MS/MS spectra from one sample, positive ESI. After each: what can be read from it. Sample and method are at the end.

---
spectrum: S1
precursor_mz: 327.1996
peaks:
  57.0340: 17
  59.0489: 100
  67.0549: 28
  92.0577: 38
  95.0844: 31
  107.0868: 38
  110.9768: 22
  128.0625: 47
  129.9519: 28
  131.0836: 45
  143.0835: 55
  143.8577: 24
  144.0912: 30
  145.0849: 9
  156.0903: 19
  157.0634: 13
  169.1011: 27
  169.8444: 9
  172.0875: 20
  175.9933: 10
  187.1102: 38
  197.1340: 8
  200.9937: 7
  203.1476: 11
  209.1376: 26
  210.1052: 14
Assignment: Fragments with one fitting formula: 67.0549 C5H7+, 59.0489 C3H7O+, 57.0340 C3H5O+. Observed at 5.0 min.

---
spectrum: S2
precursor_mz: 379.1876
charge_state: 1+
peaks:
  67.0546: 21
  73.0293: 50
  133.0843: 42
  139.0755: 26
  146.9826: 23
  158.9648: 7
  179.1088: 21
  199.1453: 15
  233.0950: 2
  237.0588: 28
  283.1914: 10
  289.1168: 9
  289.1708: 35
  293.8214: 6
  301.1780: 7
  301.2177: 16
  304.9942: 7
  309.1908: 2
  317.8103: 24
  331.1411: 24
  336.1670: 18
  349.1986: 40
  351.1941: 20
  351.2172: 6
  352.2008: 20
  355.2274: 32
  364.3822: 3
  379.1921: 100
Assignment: Neutral losses: CO to 351.1941. Fragments with one fitting formula: 67.0546 C5H7+. Observed at 6.7 min.

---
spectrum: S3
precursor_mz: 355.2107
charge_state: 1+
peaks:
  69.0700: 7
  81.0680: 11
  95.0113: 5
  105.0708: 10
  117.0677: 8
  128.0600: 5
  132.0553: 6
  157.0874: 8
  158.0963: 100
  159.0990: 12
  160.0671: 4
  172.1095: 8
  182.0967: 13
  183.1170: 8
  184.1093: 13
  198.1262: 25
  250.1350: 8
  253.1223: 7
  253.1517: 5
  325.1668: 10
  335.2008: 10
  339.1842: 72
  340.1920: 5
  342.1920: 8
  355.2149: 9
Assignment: Fragments with one fitting formula: 158.0963 C11H12N+, 132.0553 C7H6N3+, 69.0700 C5H9+. Observed at 6.4 min.

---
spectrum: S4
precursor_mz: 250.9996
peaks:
  55.0533: 4
  59.0496: 5  # C3H7O+
  62.9830: 4
  69.0708: 11  # C5H9+
  96.0804: 11
  98.9843: 100
  125.0278: 5
  155.0844: 12
  174.1037: 5
  193.1034: 9
Assignment: Likely Bis-(1-chloro-2-propyl) phosphate, CC(CCl)OP(=O)(O)OC(C)CCl (C6H13Cl2O4P, [M+H]+). Observed at 7.0 min.
Chance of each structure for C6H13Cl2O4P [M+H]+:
Bis-(1-chloro-2-propyl) phosphate, CC(CCl)OP(=O)(O)OC(C)CCl (0.72)
none of these (0.28)

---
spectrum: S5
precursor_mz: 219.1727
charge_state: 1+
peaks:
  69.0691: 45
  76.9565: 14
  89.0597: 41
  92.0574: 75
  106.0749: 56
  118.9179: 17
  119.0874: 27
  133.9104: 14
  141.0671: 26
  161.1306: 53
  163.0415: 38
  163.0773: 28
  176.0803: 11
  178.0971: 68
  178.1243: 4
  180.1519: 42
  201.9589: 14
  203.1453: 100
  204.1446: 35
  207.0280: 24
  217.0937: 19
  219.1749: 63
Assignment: Tentative composition C15H23O+. Possibly formed in the source. Some main peaks are unassigned, so the spectrum may be mixed. Observed at 5.5 min.

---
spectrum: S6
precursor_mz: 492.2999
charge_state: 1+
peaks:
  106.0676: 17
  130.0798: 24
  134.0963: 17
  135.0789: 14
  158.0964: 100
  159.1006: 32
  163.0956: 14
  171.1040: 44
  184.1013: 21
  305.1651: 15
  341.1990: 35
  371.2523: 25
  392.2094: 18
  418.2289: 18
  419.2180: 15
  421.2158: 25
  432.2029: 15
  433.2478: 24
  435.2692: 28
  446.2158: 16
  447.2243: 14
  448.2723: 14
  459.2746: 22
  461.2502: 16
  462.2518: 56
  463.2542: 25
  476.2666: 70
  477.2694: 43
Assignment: Fragments with one fitting formula: 158.0964 C11H12N+, 134.0963 C9H12N+. Observed at 5.3 min.

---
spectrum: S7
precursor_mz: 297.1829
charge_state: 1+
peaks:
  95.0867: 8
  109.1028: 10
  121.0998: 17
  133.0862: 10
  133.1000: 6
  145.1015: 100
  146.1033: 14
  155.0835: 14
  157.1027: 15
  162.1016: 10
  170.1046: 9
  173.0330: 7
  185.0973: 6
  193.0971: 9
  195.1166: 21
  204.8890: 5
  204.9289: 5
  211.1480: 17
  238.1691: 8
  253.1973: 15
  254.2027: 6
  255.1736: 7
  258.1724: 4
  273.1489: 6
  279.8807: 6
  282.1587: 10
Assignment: Fragments with one fitting formula: 145.1015 C11H13+, 133.0862 C6H13O3+. Tentative formulas, best first: C20H25O2+ 0.11. Observed at 7.0 min.

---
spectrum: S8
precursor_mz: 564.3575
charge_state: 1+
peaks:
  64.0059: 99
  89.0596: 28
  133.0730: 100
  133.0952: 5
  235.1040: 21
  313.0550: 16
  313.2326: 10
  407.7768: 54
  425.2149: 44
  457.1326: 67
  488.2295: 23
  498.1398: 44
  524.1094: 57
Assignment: Tentative composition C24H54NO13+. This scan alone may not settle the call. Some main peaks are unassigned, so the spectrum may be mixed. Observed at 6.6 min.

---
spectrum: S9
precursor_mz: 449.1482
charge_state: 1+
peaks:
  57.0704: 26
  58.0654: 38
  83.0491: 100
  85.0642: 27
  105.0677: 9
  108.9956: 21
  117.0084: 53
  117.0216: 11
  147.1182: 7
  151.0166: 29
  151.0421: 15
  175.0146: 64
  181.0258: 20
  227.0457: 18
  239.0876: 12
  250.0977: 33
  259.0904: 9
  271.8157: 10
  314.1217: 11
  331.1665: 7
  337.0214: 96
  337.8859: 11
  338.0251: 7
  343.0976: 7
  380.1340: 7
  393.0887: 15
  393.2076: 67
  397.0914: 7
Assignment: Fragments with one fitting formula: 83.0491 C5H7O+, 58.0654 C3H8N+, 57.0704 C4H9+. Observed at 6.5 min.

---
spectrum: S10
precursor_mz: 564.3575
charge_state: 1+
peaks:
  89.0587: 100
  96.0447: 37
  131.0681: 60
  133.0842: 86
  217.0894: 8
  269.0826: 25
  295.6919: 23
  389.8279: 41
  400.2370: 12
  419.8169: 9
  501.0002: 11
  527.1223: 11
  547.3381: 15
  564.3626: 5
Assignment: Ion formula C24H54NO13+; adduct and structure open. Some main peaks are unassigned, so the spectrum may be mixed. Observed at 5.3 min.

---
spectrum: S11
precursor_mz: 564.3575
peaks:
  89.0593: 100  # C4H9O2+
  117.0920: 28  # C6H13O2+
  133.0862: 91  # C6H13O3+
  184.0732: 18  # C9H12O4+•
  309.1900: 13  # C14H29O7+
  363.0702: 5
  393.1626: 23
  476.7003: 12
  547.3255: 14
Assignment: [M+NH4]+ of C24H50O13; probably dodecaethylene glycol, OCCOCCOCCOCCOCCOCCOCCOCCOCCOCCOCCOCCO or a near isomer. Likely class: Organooxygen compounds. Observed at 4.8 min.
Chance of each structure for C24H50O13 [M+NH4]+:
dodecaethylene glycol, OCCOCCOCCOCCOCCOCCOCCOCCOCCOCCOCCOCCO (0.46)
none of these (0.54)

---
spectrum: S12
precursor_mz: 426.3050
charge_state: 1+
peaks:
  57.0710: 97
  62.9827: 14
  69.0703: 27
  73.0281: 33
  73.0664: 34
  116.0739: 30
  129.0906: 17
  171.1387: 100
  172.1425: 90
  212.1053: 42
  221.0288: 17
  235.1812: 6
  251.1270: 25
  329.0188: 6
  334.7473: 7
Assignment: Ion C20H44NO8+, likely [M+NH4]+ of C20H40O8; structure open. Observed at 6.4 min.

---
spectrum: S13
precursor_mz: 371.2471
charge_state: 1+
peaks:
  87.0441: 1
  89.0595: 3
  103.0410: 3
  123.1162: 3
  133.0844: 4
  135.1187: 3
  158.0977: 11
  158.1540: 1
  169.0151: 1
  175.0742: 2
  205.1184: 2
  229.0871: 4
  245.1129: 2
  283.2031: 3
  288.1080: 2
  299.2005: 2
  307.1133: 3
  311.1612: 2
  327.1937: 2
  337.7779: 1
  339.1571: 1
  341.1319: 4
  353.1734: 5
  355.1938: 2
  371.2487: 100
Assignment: Fragments with one fitting formula: 158.1540 C9H20NO+, 89.0595 C4H9O2+, 87.0441 C4H7O2+. Observed at 6.8 min.

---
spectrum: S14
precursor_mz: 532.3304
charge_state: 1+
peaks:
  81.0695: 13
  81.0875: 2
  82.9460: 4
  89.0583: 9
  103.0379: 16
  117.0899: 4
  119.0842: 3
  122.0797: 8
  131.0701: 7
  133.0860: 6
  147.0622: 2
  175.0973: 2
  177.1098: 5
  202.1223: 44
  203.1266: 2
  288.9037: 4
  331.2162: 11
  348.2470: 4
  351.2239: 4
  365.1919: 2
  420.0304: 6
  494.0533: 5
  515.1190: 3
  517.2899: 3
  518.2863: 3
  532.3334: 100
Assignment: Fragments with one fitting formula: 133.0860 C6H13O3+, 81.0695 C6H9+. Observed at 6.0 min.

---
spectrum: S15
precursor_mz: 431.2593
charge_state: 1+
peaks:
  89.0593: 70  # C4H9O2+
  131.0835: 42
  165.0002: 10  # C2H6NaO7+
  177.1119: 96  # C8H17O4+
  255.1792: 7
  258.8254: 12
  360.2291: 10
  375.1291: 51
  376.1914: 26
  378.7324: 38
  389.1696: 34
  414.1823: 19
  415.2509: 18
  416.2576: 11
  431.2617: 100  # C20H40NaO8+ (precursor)
Assignment: Tentative composition C20H40NaO8+. Another ion of the same compound would help confirm this. Observed at 6.4 min.

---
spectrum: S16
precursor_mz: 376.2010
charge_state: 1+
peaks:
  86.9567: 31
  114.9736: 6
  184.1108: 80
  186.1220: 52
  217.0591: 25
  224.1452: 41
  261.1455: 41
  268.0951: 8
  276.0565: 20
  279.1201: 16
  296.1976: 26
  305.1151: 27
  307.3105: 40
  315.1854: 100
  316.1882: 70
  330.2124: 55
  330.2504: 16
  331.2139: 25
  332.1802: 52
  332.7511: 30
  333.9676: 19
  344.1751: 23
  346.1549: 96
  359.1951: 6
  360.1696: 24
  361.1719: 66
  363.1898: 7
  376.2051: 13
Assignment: Ion C23H26N3O2+, likely [M+H]+ of C23H25N3O2; structure open. Observed at 4.8 min.

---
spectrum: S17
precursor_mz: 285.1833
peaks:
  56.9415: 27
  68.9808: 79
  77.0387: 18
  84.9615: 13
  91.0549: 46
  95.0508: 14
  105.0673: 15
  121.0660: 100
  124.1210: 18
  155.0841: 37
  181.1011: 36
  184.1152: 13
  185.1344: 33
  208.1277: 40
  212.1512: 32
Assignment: Tentative composition C19H25O2+. Possibly formed in the source. Some main peaks are unassigned, so the spectrum may be mixed. Observed at 5.3 min.

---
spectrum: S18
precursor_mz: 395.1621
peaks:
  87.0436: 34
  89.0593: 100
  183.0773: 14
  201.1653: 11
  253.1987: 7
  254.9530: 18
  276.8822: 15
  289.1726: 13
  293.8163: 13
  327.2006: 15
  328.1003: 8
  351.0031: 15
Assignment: Fragments with one fitting formula: 89.0593 C4H9O2+, 87.0436 C4H7O2+. Tentative formulas, best first: C19H27N2O5S+ 0.10. Observed at 6.7 min.

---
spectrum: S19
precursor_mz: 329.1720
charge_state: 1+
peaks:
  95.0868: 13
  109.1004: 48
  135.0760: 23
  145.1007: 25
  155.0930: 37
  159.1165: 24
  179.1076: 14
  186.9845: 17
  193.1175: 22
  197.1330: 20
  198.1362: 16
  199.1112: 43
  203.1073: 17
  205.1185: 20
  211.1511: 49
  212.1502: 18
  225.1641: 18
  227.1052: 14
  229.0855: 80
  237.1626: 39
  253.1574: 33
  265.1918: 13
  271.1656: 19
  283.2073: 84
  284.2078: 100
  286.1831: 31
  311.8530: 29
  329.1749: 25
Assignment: Fragments with one fitting formula: 159.1165 C12H15+, 155.0930 C6H11N4O+, 145.1007 C11H13+. Observed at 6.9 min.

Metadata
Sample origin: Tolypocladium inflatum
Acquired on: 6545 Q-TOF LC/MS
Preparation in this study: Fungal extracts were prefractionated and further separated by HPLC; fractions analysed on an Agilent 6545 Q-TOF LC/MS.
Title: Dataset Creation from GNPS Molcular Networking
